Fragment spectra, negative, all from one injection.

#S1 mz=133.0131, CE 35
strong (>30%): 71.0126 [C3H3O2-] 74.9925 115.0025 [C4H3O4-]
medium (5-30%): 65.0132 72.9918 [C2HO3-] 89.0232 [C3H5O3-] 91.0289 93.0001 106.0397 133.0131 [precursor]
weak (<5%): 67.0289 82.0397 89.0424 92.0322 106.0479
Result: Ion formula C4H5O5-; adduct and structure open. A better scan would help confirm this. (p = 0.92) The spectrum may be mixed. It comes off at 13.3 min.

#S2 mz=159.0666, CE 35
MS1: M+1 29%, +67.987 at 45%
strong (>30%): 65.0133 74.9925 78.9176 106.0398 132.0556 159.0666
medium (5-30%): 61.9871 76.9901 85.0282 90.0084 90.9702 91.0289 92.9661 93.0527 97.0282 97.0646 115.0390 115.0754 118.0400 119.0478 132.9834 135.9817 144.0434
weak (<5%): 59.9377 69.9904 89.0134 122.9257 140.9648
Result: Neutral losses: HCN to 132.0556. By mass alone: 115.0754 C6H11O2-, 115.0390 C5H7O3-, 91.0289 C5H3N2-, 85.0282 C4H5O2-. It comes off at 13.3 min.

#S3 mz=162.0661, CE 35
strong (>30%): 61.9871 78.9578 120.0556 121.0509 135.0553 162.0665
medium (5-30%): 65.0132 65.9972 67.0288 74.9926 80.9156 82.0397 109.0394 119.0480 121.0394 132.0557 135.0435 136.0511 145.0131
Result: Neutral losses: C2H2O to 120.0556. By mass alone: 109.0394 C5H5N2O-, 82.0397 C3H4N3-, 67.0288 C3H3N2-. It comes off at 13.3 min.

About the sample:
Mass spectrometer: Q Exactive
Treatment: 13C7,15N-labelled homarine
Setting: Puget Sound seawater, 8 m depth, summer
Method: HILIC negative mode DDA
Time: 96 hours
Material: marine particulate matter on filter
Dose: 90 nM
Latitude and longitude as deposited: 48.15 N, 123.01 W
Title: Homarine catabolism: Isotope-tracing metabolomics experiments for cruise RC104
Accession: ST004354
